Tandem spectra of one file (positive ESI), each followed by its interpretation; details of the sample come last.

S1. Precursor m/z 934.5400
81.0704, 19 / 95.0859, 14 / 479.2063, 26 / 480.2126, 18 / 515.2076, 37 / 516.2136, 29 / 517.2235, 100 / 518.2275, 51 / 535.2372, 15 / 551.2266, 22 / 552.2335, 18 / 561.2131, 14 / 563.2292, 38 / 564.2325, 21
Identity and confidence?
Low-mass fragments fit 95.0859 C7H11+, 81.0704 C6H9+. It comes off at 598 s.

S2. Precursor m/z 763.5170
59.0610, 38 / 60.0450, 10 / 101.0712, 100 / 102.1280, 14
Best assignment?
Low-mass fragments fit 102.1280 C6H16N+, 101.0712 C4H9N2O+, 60.0450 C2H6NO+. It comes off at 599 s.

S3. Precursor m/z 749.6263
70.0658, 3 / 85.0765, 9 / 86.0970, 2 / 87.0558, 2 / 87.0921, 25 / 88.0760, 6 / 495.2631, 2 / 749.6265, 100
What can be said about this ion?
Low-mass fragments fit 88.0760 C4H10NO+, 87.0921 C4H11N2+, 87.0558 C3H7N2O+, 86.0970 C5H12N+, 85.0765 C4H9N2+. It comes off at 599 s.

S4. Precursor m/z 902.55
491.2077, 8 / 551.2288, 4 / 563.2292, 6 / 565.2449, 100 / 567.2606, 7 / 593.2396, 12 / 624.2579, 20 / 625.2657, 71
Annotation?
Tentative composition C55H73N4O7+. What was isolated is the M+1 isotope of that ion. (p = 0.65). It comes off at 601 s.

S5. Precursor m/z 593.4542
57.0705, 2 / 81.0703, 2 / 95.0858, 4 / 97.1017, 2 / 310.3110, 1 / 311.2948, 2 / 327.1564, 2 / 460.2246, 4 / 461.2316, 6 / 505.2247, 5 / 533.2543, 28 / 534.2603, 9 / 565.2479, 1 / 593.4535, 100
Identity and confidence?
Low-mass fragments fit 97.1017 C7H13+, 95.0858 C7H11+, 81.0703 C6H9+. It comes off at 601 s.

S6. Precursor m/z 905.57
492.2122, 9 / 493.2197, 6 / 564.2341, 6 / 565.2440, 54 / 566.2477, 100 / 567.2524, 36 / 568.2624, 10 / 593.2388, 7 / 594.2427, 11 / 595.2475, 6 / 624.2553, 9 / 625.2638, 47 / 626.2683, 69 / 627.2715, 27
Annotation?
Tentative composition C55H75N4O7+. What was isolated is the M+2 isotope of that ion. It comes off at 603 s.

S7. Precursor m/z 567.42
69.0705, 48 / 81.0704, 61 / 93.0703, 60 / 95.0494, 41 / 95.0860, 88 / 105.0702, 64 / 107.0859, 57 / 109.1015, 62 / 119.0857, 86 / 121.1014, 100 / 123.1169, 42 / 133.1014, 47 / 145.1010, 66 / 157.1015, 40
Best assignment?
Low-mass fragments fit 157.1015 C12H13+, 145.1010 C11H13+, 123.1169 C9H15+, 119.0857 C9H11+, 109.1015 C8H13+, 107.0859 C8H11+, 105.0702 C8H9+, 95.0860 C7H11+, 95.0494 C6H7O+, 93.0703 C7H9+, 81.0704 C6H9+, 69.0705 C5H9+. It comes off at 604 s.

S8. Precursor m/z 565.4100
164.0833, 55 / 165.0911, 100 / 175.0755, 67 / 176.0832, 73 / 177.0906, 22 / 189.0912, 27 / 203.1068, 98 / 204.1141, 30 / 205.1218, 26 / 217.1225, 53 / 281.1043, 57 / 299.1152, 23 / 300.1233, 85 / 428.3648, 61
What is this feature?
No confident match or formula. It comes off at 605 s.

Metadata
Organism or sample type: Euphorbiaceae
Acquired on: Q-Exactive Plus
Preparation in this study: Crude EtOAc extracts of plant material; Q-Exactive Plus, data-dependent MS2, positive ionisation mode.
Run details: extract: ethyl acetate; material: plant crude extract; method: Q-Exactive Plus, ddMS2, positive mode; setting: New Caledonia
Study: New Caledonian Euphorbiaceae part1
MassIVE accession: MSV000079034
